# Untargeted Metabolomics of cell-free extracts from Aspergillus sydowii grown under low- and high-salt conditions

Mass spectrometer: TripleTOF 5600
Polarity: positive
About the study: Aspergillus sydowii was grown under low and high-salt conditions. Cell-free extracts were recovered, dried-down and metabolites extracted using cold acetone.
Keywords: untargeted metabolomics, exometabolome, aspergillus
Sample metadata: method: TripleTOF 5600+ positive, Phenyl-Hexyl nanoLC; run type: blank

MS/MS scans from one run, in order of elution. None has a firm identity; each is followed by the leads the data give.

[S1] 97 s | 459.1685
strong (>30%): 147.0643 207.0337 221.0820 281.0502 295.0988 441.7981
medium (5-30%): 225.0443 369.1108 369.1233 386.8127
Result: Reads as siloxane background ion. (p = 0.95)

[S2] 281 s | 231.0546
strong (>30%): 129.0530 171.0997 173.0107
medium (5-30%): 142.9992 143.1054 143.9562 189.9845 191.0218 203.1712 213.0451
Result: Mass differences fit H2O to 213.0451.

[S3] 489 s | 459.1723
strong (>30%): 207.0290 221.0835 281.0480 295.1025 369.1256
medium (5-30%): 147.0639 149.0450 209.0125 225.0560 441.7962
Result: Reads as siloxane background ion. (p = 0.95)

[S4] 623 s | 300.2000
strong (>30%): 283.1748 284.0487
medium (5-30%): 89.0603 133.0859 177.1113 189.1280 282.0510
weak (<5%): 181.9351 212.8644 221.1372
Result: Best ion formula, uncertain: C12H30NO7+. This ion alone may not settle the call. Much of the strong signal is not assigned to this ion.

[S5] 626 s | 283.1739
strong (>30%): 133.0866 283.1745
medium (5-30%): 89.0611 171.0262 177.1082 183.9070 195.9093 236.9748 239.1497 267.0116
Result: [M+H]+ of C12H26O7; best candidate, uncertain: Hexaethylene glycol, OCCOCCOCCOCCOCCOCCO.

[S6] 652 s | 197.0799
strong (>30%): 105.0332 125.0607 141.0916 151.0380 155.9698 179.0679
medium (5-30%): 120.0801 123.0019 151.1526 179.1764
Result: Mass differences fit C2H6O to 151.0380.

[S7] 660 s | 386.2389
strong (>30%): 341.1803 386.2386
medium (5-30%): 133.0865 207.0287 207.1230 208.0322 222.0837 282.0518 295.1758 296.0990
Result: Mass differences fit C2H7N to 341.1803, C3H9NO2 to 295.1758.

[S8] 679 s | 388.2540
strong (>30%): 355.0712 371.2261 [C16H35O9+ (NH3 lost)]
medium (5-30%): 89.0600 [C4H9O2+ (*CCOCCO)] 133.0848 [C6H13O3+ (*CCOCCOCCO)] 177.1087 266.9964 283.1726 [C12H27O7+ (*OCCOCCOCCOCCOCCOCCO)] 327.2043 [C14H31O8+ (*OCCOCCOCCOCCOCCOCCOCCO)] 371.0982
weak (<5%): 239.1451
Result: [M+NH4]+ of C16H34O9, probably Octaethylene glycol, OCCOCCOCCOCCOCCOCCOCCOCCO. Likely class: Organooxygen compounds. (p = 0.77).
Ranked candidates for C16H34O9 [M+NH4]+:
Octaethylene glycol, OCCOCCOCCOCCOCCOCCOCCOCCO 0.77
none of these 0.23
